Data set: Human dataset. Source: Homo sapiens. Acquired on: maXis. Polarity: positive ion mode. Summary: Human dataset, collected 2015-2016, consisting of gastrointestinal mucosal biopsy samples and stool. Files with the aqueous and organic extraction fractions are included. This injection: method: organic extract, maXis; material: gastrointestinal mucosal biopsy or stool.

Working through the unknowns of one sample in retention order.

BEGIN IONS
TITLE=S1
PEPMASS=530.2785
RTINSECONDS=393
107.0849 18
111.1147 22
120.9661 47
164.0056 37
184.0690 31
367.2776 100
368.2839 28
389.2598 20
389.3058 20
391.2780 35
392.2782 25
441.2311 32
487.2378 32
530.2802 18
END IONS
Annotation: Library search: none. No confident formula. Losses from the precursor: C2H8NO4P to 389.2598. Small ions: 107.0849 C8H11+.

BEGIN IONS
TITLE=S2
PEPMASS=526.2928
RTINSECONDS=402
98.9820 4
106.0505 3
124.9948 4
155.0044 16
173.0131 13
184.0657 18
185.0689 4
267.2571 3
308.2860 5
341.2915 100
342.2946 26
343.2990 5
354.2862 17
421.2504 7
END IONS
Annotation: Probably LPE 22:6, C27H44NO7P, as [M+H]+. A better scan would help confirm this.
Fragment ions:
- 421.2504 C24H38O4P+

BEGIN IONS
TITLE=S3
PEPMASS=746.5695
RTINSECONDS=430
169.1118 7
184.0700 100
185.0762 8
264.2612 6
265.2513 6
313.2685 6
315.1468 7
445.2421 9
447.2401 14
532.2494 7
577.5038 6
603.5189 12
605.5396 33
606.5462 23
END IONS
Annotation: The ion is C41H81NO8P+.

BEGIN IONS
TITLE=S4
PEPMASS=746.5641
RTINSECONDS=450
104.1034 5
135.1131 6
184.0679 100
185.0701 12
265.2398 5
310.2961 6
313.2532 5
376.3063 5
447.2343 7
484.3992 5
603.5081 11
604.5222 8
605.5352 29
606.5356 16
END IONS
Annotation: Best ion formula, uncertain: C41H81NO8P+. Much of the strong signal is not assigned to this ion.

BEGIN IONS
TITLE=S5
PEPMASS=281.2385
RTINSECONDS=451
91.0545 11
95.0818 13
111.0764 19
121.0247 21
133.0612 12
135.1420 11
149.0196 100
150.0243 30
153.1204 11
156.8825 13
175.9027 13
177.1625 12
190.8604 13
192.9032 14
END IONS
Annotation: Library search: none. No confident formula.

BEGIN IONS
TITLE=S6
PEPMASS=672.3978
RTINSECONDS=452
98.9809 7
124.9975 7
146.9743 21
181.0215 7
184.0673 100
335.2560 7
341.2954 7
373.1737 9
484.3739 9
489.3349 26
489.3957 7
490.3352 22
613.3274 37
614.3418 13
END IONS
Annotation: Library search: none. No confident formula. Losses from the precursor: C3H9N to 613.3274.

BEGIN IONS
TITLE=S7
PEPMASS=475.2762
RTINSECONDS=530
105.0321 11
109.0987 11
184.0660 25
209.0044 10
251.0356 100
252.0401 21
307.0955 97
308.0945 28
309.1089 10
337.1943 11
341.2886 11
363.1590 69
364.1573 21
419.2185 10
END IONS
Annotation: Best ion formula, uncertain: C22H45NaO7P+. A better scan would help confirm this.

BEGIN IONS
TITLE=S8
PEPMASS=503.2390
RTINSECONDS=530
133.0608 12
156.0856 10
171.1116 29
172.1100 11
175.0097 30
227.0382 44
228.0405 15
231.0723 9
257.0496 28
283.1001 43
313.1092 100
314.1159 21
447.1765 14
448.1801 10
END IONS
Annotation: Best ion formula, uncertain: C22H41NaO9P+. This ion alone may not settle the call.

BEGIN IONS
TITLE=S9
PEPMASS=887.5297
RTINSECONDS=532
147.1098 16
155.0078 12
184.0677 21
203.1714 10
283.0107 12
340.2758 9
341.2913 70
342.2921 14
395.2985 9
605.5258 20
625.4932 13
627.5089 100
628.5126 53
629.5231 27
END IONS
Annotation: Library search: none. No confident formula.

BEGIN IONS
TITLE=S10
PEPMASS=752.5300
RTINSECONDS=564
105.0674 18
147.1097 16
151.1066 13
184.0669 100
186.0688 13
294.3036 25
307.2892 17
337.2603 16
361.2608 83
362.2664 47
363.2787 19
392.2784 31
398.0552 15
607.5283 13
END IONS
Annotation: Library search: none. No confident formula. Small ions: 151.1066 C5H15N2O3+.

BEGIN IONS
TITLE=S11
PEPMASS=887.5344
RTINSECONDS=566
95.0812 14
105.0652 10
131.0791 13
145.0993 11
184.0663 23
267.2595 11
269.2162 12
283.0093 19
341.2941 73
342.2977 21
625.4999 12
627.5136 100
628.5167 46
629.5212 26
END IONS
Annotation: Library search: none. No confident formula.

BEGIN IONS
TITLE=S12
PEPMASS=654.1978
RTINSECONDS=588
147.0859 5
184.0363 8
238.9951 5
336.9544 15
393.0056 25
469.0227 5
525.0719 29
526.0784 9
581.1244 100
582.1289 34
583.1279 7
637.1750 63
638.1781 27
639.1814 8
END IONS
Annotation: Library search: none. Candidate ion formulas, none certain: C24H36N3O18+, score 0.29. Losses from the precursor: NH3 to 637.1750.

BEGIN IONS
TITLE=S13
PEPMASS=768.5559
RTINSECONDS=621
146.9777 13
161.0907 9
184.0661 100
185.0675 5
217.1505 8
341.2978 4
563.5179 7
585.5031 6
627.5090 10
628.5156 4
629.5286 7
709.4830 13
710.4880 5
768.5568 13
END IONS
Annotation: Best ion formula, uncertain: C43H79NO8P+.

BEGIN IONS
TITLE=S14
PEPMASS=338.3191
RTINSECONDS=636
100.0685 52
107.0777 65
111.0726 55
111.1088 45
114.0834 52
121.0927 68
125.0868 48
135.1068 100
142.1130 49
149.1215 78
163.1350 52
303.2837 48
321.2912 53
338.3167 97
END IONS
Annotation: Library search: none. No confident formula. Losses from the precursor: NH3 to 321.2912, H2O + NH3 to 303.2837.

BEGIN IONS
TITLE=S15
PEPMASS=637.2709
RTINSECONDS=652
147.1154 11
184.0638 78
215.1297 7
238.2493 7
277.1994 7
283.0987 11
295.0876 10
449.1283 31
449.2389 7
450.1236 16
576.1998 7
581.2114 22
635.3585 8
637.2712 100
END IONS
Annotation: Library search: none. No confident formula. Losses from the precursor: C4H8 to 581.2114.
